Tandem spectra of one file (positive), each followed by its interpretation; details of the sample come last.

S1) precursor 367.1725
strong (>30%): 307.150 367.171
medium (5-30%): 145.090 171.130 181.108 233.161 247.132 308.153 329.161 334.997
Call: Ion formula probably C17H28NaO7+. A better scan would help confirm this. It comes off at 4.4 min.

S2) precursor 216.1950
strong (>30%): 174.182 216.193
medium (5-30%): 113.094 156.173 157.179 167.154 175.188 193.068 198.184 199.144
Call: Ion formula C12H26NO2+; adduct and structure open. A better scan would help confirm this. It comes off at 4.5 min.

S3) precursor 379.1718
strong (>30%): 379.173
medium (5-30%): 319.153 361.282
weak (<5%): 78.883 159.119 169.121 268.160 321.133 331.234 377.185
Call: Ion formula C18H28NaO7+; adduct and structure open. A better scan would help confirm this. It comes off at 4.5 min.

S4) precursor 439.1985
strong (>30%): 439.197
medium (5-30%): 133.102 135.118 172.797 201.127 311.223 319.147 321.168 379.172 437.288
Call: Ion formula probably C22H31O9+. A better scan would help confirm this. It comes off at 4.6 min.

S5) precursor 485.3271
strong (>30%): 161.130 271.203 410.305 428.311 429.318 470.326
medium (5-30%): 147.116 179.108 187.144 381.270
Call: Ion formula C30H45O5+; adduct and structure open. A better scan would help confirm this. Some main peaks are unassigned, so the spectrum may be mixed. It comes off at 4.6 min.

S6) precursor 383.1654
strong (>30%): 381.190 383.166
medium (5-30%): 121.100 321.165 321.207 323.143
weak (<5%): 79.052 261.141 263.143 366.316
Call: Ion formula probably C17H28NaO8+. A better scan would help confirm this. It comes off at 4.6 min.

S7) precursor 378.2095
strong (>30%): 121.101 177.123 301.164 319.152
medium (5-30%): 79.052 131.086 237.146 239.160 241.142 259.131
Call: Likely formula C17H28O8 ([M+NH4]+, ion C17H32NO8+). Class: Carboxylic acids and derivatives. A better scan would help confirm this. Confidence 0.91. It comes off at 4.6 min.
Possible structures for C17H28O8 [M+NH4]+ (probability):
  [5-acetyloxy-3,3-bis(2-acetyloxyethyl)pentyl] acetate, CC(=O)OCCC(CCOC(C)=O)(CCOC(C)=O)CCOC(C)=O 0.13
  4,6,8-triacetyloxynonan-2-yl acetate, CC(=O)OC(C)CC(CC(CC(C)OC(C)=O)OC(C)=O)OC(C)=O 0.10
  [(2R,3R,4R,5S)-3,4,5-triacetyloxynonan-2-yl] acetate, CCCCC(OC(C)=O)C(OC(C)=O)C(OC(C)=O)C(C)OC(C)=O 0.05
  none of these 0.72
Fragment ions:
  301.164 = C15H25O6+ loss of C2H7NO2
  259.131 = C16H19O3+
  241.142 = C13H21O4+
  239.160 = C14H23O3+
  237.146 = C14H21O3+
  131.086 = C10H11+
  121.101 = C9H13+
  79.052 = C6H7+

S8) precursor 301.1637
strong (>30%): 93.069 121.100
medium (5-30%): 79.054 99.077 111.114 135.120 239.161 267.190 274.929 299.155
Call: Ion formula probably C15H25O6+. Confidence 0.57. It comes off at 4.6 min.
Fragment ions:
  239.161 = C14H23O3+ loss of CH2O3
  121.100 = C9H13+
  93.069 = C7H9+
  79.054 = C6H7+

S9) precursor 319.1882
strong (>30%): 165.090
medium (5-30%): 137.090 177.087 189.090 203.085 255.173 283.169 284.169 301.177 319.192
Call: Ion formula probably C19H27O4+. Confidence 0.84. It comes off at 4.6 min.
Fragment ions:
  301.177 = C19H25O3+ loss of H2O
  283.169 = C19H23O2+ loss of 2 H2O
  255.173 = C18H23O+ loss of CH2O2 + H2O
  203.085 = C16H11+
  189.090 = C12H13O2+
  165.090 = C10H13O2+

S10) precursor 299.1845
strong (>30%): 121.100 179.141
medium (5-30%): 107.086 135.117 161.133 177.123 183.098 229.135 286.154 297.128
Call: Likely formula C16H26O5 ([M+H]+, ion C16H27O5+). Confidence 0.82. It comes off at 4.6 min.
Possible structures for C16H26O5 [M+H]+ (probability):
  COC1OC(OC(C)=O)C23OCCC2C(C)CCC3C1C 0.21
  [(E,7S)-7-acetyloxy-4,5-dimethyl-9-oxodec-4-enyl] acetate, CC(=O)CC(CC(C)=C(C)CCCOC(C)=O)OC(C)=O 0.06
  CCCC(=O)C=CC(C)C(OC(C)=O)C(C)(C)C(=O)OC 0.04
  none of these 0.69
Fragment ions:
  179.141 = C12H19O+
  161.133 = C12H17+
  135.117 = C10H15+
  121.100 = C9H13+
  107.086 = C8H11+

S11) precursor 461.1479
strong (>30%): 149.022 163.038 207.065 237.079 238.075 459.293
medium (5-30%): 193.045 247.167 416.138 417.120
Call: Ion formula probably C23H25O10+. A better scan would help confirm this. Some main peaks are unassigned, so the spectrum may be mixed. It comes off at 4.6 min.

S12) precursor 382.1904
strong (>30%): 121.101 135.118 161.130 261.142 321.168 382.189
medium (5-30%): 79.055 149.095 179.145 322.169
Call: Low-mass fragments fit 135.118 C10H15+, 121.101 C9H13+, 79.055 C6H7+. No confident formula. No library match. It comes off at 4.7 min.

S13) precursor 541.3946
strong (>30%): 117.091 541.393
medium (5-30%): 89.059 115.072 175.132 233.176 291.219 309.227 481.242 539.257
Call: Likely PPG (9), CC(O)COC(C)COC(C)COC(C)COC(C)COC(C)COC(C)COC(C)COC(C)CO (C27H56O10, [M+H]+). Class: Organooxygen compounds. Confidence 0.83. It comes off at 4.7 min.
Possible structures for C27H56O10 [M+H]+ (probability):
  PPG (9), CC(O)COC(C)COC(C)COC(C)COC(C)COC(C)COC(C)COC(C)COC(C)CO 0.83
  none of these 0.17
Fragment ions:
  541.393 = C27H57O10+ precursor
  309.227 = C15H33O6+
  175.132 = C9H19O3+
  117.091 = C6H13O2+
  89.059 = C4H9O2+ (piece *COC(C)CO)

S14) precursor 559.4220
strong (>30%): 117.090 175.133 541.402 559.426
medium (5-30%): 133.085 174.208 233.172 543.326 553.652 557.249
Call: Ranked ion formulas (unconfirmed): C31H59O8+ (48% of fragment height). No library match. It comes off at 4.7 min.

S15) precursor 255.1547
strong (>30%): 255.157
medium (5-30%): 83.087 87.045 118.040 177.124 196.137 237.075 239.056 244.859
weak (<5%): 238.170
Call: Ion formula probably C12H24NaO4+. A better scan would help confirm this. It comes off at 4.7 min.

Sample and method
Organism or sample type: Homo sapiens
Instrument: maXis
Study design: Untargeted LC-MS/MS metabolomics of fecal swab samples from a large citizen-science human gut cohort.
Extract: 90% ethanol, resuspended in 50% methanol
Material: feces
Clinical group: unhealthy (not otherwise specified)
Project: AmericanGut3K dataset
